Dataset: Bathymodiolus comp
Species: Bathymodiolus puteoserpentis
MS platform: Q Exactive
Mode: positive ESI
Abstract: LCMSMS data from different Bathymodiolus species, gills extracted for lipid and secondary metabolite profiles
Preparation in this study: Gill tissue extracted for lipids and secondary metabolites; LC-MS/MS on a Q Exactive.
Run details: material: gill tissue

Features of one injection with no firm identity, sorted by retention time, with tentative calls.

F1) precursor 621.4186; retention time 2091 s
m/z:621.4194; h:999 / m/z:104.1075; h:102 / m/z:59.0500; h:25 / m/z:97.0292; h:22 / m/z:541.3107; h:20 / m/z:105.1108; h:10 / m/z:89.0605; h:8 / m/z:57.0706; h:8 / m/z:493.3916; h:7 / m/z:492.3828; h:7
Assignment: Composition C30H62NaO11+; not identified further. Another ion of the same compound would help confirm this.

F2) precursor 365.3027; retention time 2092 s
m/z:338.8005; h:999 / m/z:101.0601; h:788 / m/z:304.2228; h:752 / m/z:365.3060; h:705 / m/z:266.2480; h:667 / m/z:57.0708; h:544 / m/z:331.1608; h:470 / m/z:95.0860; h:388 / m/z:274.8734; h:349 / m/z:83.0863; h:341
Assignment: Tentative composition C21H42NaO3+.

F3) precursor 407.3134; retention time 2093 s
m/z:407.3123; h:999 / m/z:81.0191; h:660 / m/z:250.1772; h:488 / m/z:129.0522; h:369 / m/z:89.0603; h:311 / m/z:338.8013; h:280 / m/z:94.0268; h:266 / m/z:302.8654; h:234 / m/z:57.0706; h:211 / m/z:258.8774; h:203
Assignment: Probably MG 20:1, C23H44O4, as [M+Na]+. Another ion of the same compound would help confirm this.

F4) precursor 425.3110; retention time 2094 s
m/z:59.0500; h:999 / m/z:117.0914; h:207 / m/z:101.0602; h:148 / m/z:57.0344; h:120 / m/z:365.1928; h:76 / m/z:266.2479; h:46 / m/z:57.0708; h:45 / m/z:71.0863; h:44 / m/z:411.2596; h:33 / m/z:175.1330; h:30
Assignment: [M+H]+ of C21H44O8, probably PPG (7), CC(O)COC(C)COC(C)COC(C)COC(C)COC(C)COC(C)CO. Likely class: Organooxygen compounds.
Candidates for C21H44O8 [M+H]+, with the chance of each: 71% PPG (7), CC(O)COC(C)COC(C)COC(C)COC(C)COC(C)COC(C)CO | 29% other

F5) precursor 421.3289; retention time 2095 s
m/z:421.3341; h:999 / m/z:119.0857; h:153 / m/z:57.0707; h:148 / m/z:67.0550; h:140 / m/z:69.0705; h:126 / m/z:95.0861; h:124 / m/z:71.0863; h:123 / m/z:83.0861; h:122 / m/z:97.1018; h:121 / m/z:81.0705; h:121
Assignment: By mass alone: 119.0857 C9H11+, 67.0550 C5H7+, 57.0707 C4H9+.

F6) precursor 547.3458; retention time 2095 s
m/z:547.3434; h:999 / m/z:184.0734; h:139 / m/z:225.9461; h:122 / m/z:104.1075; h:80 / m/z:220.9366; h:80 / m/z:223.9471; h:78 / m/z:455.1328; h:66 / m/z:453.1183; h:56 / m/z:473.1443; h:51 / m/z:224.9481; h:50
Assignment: By mass alone: 104.1075 C5H14NO+.

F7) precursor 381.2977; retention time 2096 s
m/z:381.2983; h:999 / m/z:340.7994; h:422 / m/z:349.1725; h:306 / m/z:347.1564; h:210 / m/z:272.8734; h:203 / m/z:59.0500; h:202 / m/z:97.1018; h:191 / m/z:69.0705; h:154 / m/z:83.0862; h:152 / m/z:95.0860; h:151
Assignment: Likely formula C21H42O4 ([M+Na]+, ion C21H42NaO4+).

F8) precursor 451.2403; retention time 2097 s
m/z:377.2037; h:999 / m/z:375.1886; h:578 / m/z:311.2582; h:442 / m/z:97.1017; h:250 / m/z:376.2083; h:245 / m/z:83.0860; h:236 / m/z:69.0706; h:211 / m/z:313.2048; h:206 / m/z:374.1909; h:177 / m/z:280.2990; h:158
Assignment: Losses from the precursor: C2H5NO2 to 376.2083. By mass alone: 97.1017 C7H13+, 83.0860 C6H11+, 69.0706 C5H9+.

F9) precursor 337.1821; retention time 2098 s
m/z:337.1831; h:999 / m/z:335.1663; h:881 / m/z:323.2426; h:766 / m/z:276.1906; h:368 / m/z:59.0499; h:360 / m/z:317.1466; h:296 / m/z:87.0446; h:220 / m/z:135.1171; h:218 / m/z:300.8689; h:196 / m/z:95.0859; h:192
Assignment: By mass alone: 135.1171 C10H15+, 87.0446 C4H7O2+, 59.0499 C3H7O+.

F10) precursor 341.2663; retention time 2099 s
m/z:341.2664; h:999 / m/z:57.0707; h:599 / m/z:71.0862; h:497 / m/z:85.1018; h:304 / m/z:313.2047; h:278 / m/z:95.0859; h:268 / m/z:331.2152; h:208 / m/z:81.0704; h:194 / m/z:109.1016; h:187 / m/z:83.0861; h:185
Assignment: By mass alone: 85.1018 C6H13+, 71.0862 C5H11+, 57.0707 C4H9+.

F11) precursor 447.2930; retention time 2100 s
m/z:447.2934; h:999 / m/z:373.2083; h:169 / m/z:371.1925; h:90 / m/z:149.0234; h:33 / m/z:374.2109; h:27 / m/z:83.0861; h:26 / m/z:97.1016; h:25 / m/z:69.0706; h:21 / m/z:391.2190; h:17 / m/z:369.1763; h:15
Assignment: Composition C21H44NaO8+; not identified further. Another ion of the same compound would help confirm this.

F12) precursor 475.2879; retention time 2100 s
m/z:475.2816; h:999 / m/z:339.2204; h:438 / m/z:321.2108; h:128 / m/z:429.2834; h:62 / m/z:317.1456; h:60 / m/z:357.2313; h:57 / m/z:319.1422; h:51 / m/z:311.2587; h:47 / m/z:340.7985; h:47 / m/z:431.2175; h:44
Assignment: Losses from the precursor: CH2O2 to 429.2834.

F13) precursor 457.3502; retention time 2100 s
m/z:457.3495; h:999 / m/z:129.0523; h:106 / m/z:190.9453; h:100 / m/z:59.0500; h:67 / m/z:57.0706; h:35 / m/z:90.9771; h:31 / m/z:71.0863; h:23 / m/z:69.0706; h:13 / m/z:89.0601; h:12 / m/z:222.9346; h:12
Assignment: By mass alone: 71.0863 C5H11+, 59.0500 C3H7O+, 57.0706 C4H9+.

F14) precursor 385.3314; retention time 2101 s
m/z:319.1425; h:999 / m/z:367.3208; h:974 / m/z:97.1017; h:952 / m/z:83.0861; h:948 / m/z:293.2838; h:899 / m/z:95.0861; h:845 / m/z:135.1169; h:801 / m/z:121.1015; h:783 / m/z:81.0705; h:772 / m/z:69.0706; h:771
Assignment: Composition C23H45O4+; not identified further.

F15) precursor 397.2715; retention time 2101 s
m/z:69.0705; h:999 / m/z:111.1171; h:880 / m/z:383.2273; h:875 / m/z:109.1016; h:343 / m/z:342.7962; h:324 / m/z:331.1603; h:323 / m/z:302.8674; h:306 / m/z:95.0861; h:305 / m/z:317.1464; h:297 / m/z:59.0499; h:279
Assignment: Probably MG 18:0, C21H42O4, as [M+K]+. Another ion of the same compound would help confirm this.

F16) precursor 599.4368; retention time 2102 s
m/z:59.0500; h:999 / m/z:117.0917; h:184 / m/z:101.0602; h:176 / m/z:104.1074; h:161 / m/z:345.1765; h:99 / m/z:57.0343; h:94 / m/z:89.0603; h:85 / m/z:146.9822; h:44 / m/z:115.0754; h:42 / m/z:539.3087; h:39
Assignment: Tentatively CC(O)COC(C)COC(C)COC(C)COC(C)COCC(C)OCC(C)OCC(C)OCC(C)OCC(C)O or a related isomer (C30H62O11, [M+H]+).
Candidates for C30H62O11 [M+H]+, with the chance of each: 30% PPG (10), CC(O)COC(C)COC(C)COC(C)COC(C)COC(C)COC(C)COC(C)COC(C)COC(C)CO | 9% CC(O)COC(C)COC(C)COC(C)COC(C)COCC(C)OCC(C)OCC(C)OCC(C)OCC(C)O | 61% other

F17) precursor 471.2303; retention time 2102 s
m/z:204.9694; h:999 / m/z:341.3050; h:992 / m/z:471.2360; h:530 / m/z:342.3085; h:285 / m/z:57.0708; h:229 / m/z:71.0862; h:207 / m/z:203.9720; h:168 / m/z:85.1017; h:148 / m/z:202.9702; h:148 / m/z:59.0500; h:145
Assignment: By mass alone: 85.1017 C6H13+, 71.0862 C5H11+.

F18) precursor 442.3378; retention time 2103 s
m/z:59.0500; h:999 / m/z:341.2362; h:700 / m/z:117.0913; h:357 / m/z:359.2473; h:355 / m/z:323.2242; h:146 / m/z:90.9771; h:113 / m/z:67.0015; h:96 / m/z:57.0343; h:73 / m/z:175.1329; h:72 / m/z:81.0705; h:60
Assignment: Likely PPG (7), CC(O)COC(C)COC(C)COC(C)COC(C)COC(C)COC(C)CO or a close isomer (C21H44O8, [M+NH4]+). Likely class: Organooxygen compounds.
Candidates for C21H44O8 [M+NH4]+, with the chance of each: 32% PPG (7), CC(O)COC(C)COC(C)COC(C)COC(C)COC(C)COC(C)CO | 6% CC(O)COCC(C)OCC(C)OCC(C)OCC(C)OCC(C)OCC(C)O | 62% other

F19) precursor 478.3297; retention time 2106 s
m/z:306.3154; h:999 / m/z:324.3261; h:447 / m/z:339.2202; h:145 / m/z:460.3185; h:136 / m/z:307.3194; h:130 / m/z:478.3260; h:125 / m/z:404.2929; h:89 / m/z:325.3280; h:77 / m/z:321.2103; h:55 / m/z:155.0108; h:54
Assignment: A weak lead: LPE O-19:2, C24H48NO6P, [M+H]+.

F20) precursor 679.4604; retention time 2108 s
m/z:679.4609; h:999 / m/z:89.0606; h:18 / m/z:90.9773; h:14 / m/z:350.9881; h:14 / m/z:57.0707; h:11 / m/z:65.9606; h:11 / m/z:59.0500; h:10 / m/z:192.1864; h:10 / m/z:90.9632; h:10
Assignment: [M+Na]+ of C33H68O12, probably PPG (11), CC(O)COC(C)COC(C)COC(C)COC(C)COC(C)COC(C)COC(C)COC(C)COC(C)COC(C)CO. Likely class: Organooxygen compounds. Another ion of the same compound would help confirm this.

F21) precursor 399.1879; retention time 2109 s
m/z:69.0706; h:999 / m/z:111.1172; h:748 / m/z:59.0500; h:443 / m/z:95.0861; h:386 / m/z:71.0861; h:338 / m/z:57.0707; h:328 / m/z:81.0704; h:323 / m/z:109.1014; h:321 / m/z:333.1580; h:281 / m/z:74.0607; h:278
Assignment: By mass alone: 111.1172 C8H15+, 95.0861 C7H11+, 69.0706 C5H9+.

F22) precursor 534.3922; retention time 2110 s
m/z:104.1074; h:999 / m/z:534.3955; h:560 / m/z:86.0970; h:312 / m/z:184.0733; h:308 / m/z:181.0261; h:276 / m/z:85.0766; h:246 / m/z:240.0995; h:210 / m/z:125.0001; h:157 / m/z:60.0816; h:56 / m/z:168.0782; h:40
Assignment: A weak lead: LPC O-20:2, C28H56NO6P, [M+H]+.

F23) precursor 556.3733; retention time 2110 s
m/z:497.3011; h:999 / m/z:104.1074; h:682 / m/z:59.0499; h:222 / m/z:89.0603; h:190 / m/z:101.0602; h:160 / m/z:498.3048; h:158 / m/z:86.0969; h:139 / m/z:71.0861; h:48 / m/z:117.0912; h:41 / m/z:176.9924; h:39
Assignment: Losses from the precursor: C3H9N to 497.3011. Probably LPC O-20:2, C28H56NO6P, as [M+Na]+.

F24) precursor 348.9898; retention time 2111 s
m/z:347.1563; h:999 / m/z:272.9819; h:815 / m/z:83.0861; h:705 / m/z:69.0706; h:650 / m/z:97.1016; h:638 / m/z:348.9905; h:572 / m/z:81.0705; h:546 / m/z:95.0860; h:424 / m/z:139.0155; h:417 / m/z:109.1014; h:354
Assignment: Likely formula C9H18Cl3O4P ([M+Na]+, ion C9H18Cl3NaO4P+).
Candidates for C9H18Cl3O4P [M+Na]+, with the chance of each: 10% Tris(1-chloro-2-propyl)phosphate, CC(CCl)OP(=O)(OC(C)CCl)OC(C)CCl | 3% Tris(3-chloropropyl) phosphate, O=P(OCCCCl)(OCCCCl)OCCCCl | 87% other

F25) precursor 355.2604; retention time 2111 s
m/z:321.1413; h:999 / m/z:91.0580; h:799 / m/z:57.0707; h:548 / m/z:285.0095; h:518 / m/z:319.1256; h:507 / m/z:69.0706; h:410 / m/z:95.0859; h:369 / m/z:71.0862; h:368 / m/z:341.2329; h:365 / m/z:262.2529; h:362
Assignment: By mass alone: 95.0859 C7H11+, 71.0862 C5H11+, 69.0706 C5H9+.

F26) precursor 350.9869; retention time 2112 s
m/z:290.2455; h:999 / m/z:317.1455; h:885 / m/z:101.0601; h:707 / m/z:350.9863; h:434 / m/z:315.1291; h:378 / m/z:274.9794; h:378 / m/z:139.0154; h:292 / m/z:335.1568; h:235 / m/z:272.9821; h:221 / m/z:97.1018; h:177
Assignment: By mass alone: 101.0601 C5H9O2+, 97.1018 C7H13+.

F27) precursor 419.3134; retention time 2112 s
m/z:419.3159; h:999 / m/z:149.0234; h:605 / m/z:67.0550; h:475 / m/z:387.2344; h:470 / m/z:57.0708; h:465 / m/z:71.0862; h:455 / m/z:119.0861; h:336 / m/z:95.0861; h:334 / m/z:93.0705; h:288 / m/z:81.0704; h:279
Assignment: Likely formula C24H44O4 ([M+Na]+, ion C24H44NaO4+).

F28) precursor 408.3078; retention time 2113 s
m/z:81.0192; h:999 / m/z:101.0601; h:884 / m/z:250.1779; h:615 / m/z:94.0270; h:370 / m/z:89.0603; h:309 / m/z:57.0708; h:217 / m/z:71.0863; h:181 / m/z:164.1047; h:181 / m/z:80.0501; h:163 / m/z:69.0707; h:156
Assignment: By mass alone: 101.0601 C5H9O2+, 89.0603 C4H9O2+, 71.0863 C5H11+.

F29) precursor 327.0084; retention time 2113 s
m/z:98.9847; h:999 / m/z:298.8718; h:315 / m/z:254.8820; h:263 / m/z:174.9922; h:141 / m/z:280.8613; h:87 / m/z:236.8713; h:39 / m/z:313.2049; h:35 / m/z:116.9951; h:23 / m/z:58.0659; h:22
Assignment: Tentative composition C9H19Cl3O4P+.

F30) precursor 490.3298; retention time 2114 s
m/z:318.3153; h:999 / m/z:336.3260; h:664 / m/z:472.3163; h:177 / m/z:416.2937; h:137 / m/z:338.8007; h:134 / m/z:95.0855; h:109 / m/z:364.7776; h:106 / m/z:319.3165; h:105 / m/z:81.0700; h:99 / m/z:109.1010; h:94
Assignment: Composition C25H49NO6P+; not identified further.
